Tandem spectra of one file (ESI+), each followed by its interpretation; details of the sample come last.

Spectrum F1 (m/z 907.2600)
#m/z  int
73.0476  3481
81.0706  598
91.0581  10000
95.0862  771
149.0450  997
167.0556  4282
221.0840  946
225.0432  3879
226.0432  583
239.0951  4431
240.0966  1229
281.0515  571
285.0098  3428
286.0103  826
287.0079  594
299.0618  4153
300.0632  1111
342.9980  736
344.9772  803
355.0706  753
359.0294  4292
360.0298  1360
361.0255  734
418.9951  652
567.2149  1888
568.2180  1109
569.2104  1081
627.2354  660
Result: Reads as siloxane background ion. (p = 0.95). Retention time: 21.2 min.

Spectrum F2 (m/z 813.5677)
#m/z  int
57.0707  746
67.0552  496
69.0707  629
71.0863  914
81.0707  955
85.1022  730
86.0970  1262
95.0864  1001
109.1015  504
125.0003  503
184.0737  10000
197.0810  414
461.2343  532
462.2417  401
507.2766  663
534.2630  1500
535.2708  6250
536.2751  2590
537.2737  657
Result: By mass alone: 109.1015 C8H13+, 95.0864 C7H11+, 86.0970 C5H12N+, 85.1022 C6H13+, 81.0707 C6H9+, 71.0863 C5H11+, 69.0707 C5H9+, 57.0707 C4H9+. No formula scored well. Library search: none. Retention time: 21.0 min.

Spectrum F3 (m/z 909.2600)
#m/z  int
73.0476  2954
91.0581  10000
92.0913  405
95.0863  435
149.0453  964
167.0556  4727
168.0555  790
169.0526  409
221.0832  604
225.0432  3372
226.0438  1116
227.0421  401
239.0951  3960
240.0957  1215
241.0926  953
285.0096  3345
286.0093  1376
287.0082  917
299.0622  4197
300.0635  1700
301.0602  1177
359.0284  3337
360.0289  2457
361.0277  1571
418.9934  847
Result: By mass alone: 168.0555 C10H6N3+, 149.0453 C5H9O5+. No formula scored well. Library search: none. Retention time: 20.9 min.

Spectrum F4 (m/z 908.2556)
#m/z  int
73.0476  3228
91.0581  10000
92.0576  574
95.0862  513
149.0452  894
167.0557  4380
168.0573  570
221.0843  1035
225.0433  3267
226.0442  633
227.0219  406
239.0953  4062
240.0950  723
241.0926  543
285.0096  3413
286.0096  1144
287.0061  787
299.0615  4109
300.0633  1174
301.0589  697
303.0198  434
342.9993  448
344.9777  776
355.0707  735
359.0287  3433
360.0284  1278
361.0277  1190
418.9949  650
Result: Reads as siloxane background ion. This scan alone may not settle the call. (p = 0.90). Retention time: 20.8 min.

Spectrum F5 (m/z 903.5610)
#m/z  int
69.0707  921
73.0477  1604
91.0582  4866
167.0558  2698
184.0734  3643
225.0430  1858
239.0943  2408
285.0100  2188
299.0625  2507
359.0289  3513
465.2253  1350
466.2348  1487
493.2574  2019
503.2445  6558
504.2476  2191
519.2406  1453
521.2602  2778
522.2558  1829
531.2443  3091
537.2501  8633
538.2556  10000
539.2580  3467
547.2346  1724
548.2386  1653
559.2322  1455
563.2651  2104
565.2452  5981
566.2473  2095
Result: By mass alone: 69.0707 C5H9+. No formula scored well. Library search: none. Retention time: 20.8 min.

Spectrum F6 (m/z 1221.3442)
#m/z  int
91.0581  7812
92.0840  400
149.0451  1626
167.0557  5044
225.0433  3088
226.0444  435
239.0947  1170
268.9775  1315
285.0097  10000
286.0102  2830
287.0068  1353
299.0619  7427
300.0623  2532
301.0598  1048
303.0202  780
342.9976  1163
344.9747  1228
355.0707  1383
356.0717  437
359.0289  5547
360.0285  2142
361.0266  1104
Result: Reads as siloxane background ion. (p = 0.95). Retention time: 20.6 min.

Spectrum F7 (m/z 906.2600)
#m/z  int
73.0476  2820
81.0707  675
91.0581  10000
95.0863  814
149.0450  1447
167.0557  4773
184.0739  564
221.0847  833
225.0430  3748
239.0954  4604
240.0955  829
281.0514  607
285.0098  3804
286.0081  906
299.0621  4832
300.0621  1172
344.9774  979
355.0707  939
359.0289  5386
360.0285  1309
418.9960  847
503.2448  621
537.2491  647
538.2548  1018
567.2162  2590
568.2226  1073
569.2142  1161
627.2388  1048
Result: Reads as siloxane background ion. (p = 0.95). Retention time: 21.2 min.

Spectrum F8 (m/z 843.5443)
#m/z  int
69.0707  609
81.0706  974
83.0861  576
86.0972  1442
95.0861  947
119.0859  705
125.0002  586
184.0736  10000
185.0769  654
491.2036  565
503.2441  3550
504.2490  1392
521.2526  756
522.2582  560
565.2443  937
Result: By mass alone: 119.0859 C9H11+, 95.0861 C7H11+, 86.0972 C5H12N+, 83.0861 C6H11+, 81.0706 C6H9+, 69.0707 C5H9+. No formula scored well. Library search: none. Retention time: 21.1 min.

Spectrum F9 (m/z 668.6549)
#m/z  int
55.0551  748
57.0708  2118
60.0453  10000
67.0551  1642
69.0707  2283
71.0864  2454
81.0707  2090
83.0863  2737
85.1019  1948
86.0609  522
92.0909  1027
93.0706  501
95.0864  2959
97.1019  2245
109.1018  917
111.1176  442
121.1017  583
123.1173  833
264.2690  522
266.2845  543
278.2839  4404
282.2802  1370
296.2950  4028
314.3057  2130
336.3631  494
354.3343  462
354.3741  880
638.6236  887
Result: C42H86NO4+; most likely C42H85NO4 as [M+H]+. No structure assigned. (p = 0.88). Retention time: 20.6 min.
Peaks: m/z 354.3741 C23H48NO+ | m/z 336.3631 C23H46N+ | m/z 314.3057 C19H40NO2+ | m/z 296.2950 C19H38NO+ | m/z 282.2802 C18H36NO+ | m/z 266.2845 C18H36N+ | m/z 264.2690 C18H34N+ | m/z 123.1173 C9H15+ | m/z 111.1176 C8H15+ | m/z 109.1018 C8H13+ | m/z 97.1019 C7H13+ | m/z 95.0864 C7H11+ | m/z 93.0706 C7H9+ | m/z 86.0609 C4H8NO+ | m/z 85.1019 C6H13+ | m/z 83.0863 C6H11+ | m/z 81.0707 C6H9+ | m/z 71.0864 C5H11+ | m/z 69.0707 C5H9+ | m/z 67.0551 C5H7+ | m/z 60.0453 C2H6NO+ | m/z 57.0708 C4H9+ | m/z 55.0551 C4H7+

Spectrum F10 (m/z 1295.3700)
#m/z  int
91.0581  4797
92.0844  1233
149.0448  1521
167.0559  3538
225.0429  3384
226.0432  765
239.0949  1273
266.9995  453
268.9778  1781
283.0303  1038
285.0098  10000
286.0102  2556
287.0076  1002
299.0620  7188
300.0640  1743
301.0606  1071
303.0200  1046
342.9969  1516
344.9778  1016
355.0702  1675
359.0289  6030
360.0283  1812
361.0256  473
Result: Reads as siloxane background ion. (p = 0.95). Retention time: 21.2 min.

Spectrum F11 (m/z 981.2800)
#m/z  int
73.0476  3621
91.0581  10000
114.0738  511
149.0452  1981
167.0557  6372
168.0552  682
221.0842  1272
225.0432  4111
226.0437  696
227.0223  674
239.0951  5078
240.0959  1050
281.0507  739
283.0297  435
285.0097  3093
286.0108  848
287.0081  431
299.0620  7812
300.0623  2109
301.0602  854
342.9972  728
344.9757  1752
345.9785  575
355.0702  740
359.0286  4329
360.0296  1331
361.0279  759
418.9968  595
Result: Reads as siloxane background ion. (p = 0.95). Retention time: 21.3 min.

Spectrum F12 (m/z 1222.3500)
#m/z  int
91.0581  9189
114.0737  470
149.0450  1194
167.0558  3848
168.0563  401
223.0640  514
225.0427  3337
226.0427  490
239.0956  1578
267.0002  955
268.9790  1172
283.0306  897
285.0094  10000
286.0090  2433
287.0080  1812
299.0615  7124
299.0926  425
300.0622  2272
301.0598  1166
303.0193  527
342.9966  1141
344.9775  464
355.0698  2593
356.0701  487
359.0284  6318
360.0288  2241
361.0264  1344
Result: Reads as siloxane background ion. (p = 0.95). Retention time: 21.0 min.

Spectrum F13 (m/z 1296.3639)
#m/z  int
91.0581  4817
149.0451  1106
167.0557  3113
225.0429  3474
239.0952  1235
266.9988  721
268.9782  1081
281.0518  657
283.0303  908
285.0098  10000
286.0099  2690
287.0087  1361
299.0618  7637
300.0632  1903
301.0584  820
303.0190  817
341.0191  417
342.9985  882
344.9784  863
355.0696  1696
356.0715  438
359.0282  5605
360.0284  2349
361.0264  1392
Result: Reads as siloxane background ion. (p = 0.95). Retention time: 21.2 min.

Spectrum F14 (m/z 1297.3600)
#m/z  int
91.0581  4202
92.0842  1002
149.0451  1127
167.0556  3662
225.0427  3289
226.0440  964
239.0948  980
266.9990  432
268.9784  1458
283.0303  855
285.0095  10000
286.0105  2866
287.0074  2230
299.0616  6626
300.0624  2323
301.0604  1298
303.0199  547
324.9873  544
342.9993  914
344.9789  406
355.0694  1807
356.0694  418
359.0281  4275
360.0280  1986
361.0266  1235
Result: Reads as siloxane background ion. (p = 0.95). Retention time: 21.0 min.

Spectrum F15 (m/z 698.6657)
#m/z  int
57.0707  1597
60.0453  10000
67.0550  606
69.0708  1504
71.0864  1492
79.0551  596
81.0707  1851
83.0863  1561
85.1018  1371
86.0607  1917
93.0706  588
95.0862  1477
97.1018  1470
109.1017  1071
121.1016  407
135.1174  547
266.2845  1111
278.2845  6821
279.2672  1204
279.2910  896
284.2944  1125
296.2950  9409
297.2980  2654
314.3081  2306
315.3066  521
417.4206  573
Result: Likely the lipid Cer 43:0;O4 (C43H87NO5, [M+H]+). (p = 0.87). Retention time: 20.7 min.
Peaks: m/z 315.3066 C23H39+ | m/z 296.2950 C19H38NO+ | m/z 278.2845 C19H36N+ | m/z 266.2845 C18H36N+ | m/z 135.1174 C10H15+ | m/z 109.1017 C8H13+ | m/z 97.1018 C7H13+ | m/z 95.0862 C7H11+ | m/z 93.0706 C7H9+ | m/z 86.0607 C4H8NO+ | m/z 85.1018 C6H13+ | m/z 83.0863 C6H11+ | m/z 81.0707 C6H9+ | m/z 79.0551 C6H7+ | m/z 71.0864 C5H11+ | m/z 69.0708 C5H9+ | m/z 67.0550 C5H7+ | m/z 60.0453 C2H6NO+ | m/z 57.0707 C4H9+

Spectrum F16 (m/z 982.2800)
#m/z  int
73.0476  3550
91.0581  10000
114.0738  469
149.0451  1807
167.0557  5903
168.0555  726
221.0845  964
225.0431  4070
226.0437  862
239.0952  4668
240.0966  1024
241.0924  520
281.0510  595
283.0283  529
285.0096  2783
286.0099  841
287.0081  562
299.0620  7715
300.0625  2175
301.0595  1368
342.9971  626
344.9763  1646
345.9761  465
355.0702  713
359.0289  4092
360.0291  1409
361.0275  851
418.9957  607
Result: Reads as siloxane background ion. (p = 0.95). Retention time: 21.1 min.

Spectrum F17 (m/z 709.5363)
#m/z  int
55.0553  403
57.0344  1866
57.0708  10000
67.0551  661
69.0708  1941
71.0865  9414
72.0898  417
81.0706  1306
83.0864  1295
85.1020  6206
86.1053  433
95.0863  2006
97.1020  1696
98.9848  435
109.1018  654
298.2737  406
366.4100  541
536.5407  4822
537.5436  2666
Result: Ion formula probably C38H78O9P+. (p = 0.52). Retention time: 21.1 min.
Peaks: m/z 109.1018 C8H13+ | m/z 98.9848 H4O4P+ | m/z 97.1020 C7H13+ | m/z 95.0863 C7H11+ | m/z 85.1020 C6H13+ | m/z 83.0864 C6H11+ | m/z 81.0706 C6H9+ | m/z 71.0865 C5H11+ | m/z 69.0708 C5H9+ | m/z 67.0551 C5H7+ | m/z 57.0708 C4H9+ | m/z 57.0344 C3H5O+ | m/z 55.0553 C4H7+

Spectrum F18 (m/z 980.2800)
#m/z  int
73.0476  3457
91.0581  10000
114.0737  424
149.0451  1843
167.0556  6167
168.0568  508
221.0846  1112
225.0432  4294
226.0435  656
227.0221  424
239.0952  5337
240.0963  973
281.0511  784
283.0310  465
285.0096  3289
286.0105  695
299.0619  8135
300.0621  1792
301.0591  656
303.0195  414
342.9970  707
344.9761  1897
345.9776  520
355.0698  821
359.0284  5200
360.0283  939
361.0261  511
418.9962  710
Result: Reads as siloxane background ion. (p = 0.95). Retention time: 21.0 min.

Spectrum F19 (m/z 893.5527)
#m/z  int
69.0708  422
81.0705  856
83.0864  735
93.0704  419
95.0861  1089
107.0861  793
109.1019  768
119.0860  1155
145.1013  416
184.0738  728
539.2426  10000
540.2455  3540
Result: By mass alone: 119.0860 C9H11+, 109.1019 C8H13+, 107.0861 C8H11+, 95.0861 C7H11+, 83.0864 C6H11+, 81.0705 C6H9+. No formula scored well. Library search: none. Retention time: 20.7 min.

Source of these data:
Species: Theonella swinhoei
Mass spectrometer: Q Exactive
Preparation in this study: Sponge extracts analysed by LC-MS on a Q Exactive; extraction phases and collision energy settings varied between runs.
Sample metadata: extract: 3-phase extraction
Study: Theonella swinhoei (white chemotype)
